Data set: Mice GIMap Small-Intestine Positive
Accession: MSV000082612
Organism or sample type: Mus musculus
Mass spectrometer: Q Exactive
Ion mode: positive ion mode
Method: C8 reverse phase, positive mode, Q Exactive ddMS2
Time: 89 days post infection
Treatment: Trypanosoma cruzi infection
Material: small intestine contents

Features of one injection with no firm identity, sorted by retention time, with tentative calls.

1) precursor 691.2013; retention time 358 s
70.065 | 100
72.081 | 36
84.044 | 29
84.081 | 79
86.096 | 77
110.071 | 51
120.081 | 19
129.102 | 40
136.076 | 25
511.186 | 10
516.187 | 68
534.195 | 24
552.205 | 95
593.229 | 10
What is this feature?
By mass alone: 136.076 C8H10NO+, 129.102 C6H13N2O+, 120.081 C8H10N+, 110.071 C5H8N3+, 86.096 C5H12N+, 84.081 C5H10N+, 84.044 C4H6NO+, 72.081 C4H10N+, 70.065 C4H8N+. Commonly read as 136.076 (tyrosine immonium), 120.081 (phenylalanine immonium), 110.071 (histidine immonium), though other structures fit. Formula: undetermined. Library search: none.

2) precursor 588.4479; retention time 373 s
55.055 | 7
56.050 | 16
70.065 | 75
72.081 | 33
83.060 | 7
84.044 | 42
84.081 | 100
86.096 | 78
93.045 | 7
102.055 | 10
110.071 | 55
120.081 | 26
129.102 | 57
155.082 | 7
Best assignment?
Best ion formula, uncertain: C33H58N5O4+. Confidence 0.56.
Peaks:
- 55.055 C4H7+
- 56.050 C3H6N+
- 70.065 C4H8N+
- 72.081 C4H10N+
- 83.060 C4H7N2+
- 84.044 C4H6NO+
- 84.081 C5H10N+
- 86.096 C5H12N+
- 93.045 C5H5N2+
- 102.055 C4H8NO2+
- 110.071 C5H8N3+
- 120.081 C8H10N+
- 129.102 C6H13N2O+
- 155.082 C7H11N2O2+

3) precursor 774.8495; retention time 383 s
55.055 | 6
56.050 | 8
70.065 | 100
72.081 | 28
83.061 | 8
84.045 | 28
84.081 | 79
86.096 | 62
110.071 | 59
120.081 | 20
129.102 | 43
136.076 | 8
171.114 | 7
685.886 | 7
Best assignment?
By mass alone: 136.076 C8H10NO+, 129.102 C6H13N2O+, 120.081 C8H10N+, 110.071 C5H8N3+, 86.096 C5H12N+, 84.081 C5H10N+, 84.045 C4H6NO+, 83.061 C4H7N2+, 72.081 C4H10N+, 70.065 C4H8N+, 56.050 C3H6N+, 55.055 C4H7+. Commonly read as 120.081 (phenylalanine immonium), 110.071 (histidine immonium), 86.096 (leucine or isoleucine immonium), though other structures fit. Formula: undetermined. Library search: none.
